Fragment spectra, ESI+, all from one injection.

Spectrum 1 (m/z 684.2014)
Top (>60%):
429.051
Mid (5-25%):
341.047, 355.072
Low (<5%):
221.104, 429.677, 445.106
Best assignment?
Likely siloxane background ion. This scan alone may not settle the call. Retention 21.6 min.

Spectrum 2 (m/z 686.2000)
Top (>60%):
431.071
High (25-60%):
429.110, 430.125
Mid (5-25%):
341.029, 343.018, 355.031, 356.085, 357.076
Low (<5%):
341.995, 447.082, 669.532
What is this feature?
Likely siloxane background ion. This scan alone may not settle the call. Retention 21.7 min.

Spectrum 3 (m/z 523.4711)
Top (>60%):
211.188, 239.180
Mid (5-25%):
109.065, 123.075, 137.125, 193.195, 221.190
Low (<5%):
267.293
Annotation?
Ion formula C33H63O4+; adduct and structure open. This scan alone may not settle the call. Retention 21.8 min.

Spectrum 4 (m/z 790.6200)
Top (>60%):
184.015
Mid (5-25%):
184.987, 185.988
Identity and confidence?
Tentative composition C47H84NO8+. Retention 21.9 min.

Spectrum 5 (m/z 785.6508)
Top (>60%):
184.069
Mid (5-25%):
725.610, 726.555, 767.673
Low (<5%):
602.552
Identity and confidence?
Ion formula C45H90N2O6P+; adduct and structure open. Retention 21.9 min.

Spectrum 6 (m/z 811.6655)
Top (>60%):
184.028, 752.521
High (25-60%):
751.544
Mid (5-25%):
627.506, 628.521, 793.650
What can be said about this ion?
Tentative composition C47H92N2O6P+. This scan alone may not settle the call. Retention 22.0 min.

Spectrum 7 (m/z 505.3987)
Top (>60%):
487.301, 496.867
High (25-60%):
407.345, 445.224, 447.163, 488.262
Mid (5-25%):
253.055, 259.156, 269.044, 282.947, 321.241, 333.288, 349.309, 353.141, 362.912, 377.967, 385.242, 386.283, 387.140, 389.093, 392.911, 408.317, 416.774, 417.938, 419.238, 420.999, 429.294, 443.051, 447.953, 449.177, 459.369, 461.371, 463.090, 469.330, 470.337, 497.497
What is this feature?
Tentative composition C30H53N2O4+. This scan alone may not settle the call. Some main peaks are unassigned, so the spectrum may be mixed. Retention 22.2 min.

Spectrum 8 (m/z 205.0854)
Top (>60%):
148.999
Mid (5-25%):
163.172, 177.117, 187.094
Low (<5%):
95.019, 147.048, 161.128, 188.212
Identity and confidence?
Tentative composition C12H13O3+. This scan alone may not settle the call. Some main peaks are unassigned, so the spectrum may be mixed. Retention 22.3 min.

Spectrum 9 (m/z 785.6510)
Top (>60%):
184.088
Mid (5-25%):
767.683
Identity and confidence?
Tentatively the lipid SM 40:2;O2 (C45H89N2O6P, [M+H]+). This scan alone may not settle the call. Retention 22.3 min.

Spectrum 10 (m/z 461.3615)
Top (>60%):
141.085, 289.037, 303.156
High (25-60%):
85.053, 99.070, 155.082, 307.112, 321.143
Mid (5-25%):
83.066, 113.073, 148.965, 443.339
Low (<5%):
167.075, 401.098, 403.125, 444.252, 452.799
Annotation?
Tentative composition C29H49O4+. This scan alone may not settle the call. Some main peaks are unassigned, so the spectrum may be mixed. Retention 22.5 min.

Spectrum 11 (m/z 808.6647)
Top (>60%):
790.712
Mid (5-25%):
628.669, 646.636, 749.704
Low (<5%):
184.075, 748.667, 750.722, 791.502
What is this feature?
Tentative composition C48H90NO8+. This scan alone may not settle the call. Some main peaks are unassigned, so the spectrum may be mixed. Retention 22.5 min.

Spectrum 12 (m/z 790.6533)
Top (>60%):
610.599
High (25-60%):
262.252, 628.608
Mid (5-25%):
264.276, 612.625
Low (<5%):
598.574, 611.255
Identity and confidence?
Ion formula C48H88NO7+; adduct and structure open. Retention 22.5 min.

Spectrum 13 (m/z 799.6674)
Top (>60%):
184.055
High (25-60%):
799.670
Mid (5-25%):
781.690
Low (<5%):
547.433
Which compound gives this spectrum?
Tentative composition C46H92N2O6P+. This scan alone may not settle the call. Some main peaks are unassigned, so the spectrum may be mixed. Retention 22.5 min.

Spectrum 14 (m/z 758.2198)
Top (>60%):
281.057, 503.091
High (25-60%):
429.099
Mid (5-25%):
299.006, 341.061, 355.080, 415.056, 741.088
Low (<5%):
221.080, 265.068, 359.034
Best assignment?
Likely siloxane background ion. This scan alone may not settle the call. Retention 22.7 min.

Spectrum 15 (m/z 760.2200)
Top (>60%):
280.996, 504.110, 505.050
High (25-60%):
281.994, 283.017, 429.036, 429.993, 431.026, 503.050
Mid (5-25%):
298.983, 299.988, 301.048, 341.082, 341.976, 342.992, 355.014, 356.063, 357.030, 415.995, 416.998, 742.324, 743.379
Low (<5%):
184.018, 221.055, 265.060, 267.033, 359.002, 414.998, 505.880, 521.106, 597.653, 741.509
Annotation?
Likely siloxane background ion. This scan alone may not settle the call. Retention 22.7 min.

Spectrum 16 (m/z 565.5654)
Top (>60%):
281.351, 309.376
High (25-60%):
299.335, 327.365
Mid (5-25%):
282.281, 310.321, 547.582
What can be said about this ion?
Ion formula C36H73N2O2+; adduct and structure open. This scan alone may not settle the call. Some main peaks are unassigned, so the spectrum may be mixed. Retention 22.7 min.

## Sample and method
Source: Homo sapiens
Acquired on: LTQ Velos ETD
Sample metadata: method: LC-MS/MS lipidomics, positive mode; material: cerebrospinal fluid; clinical group: reference population, no known metabolic disease
Dataset: Undiagnosed Disease Network Study Results, CSF lipidomics and metabolomics
Tags: metabolomics, lipidomics, rare disease, cerebrospinal fluid, undiagnosed diseases
